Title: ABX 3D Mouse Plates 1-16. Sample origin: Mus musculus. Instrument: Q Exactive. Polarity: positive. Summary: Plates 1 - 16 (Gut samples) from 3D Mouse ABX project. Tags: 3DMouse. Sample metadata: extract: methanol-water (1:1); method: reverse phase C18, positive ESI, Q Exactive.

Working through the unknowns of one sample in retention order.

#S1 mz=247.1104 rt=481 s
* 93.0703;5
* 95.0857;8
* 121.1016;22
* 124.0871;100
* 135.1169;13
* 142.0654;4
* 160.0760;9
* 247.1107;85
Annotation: Small ions: 135.1169 C10H15+, 121.1016 C9H13+, 95.0857 C7H11+. No confident formula. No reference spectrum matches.

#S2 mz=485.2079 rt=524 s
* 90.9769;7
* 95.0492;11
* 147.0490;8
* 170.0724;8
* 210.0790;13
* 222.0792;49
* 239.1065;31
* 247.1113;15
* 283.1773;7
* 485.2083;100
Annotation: Small ions: 95.0492 C6H7O+. Formula candidates: C19H38N2O8PS+, score 0.41; C29H29N2O5+, score 0.09. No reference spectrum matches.

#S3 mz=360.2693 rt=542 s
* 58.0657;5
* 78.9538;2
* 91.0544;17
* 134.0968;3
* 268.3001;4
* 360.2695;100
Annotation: Small ions: 134.0968 C9H12N+, 91.0544 C7H7+, 58.0657 C3H8N+. Commonly read as 91.0544 (benzyl or tropylium), though other structures fit. Formula candidates: C26H34N+, score 0.45. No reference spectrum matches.
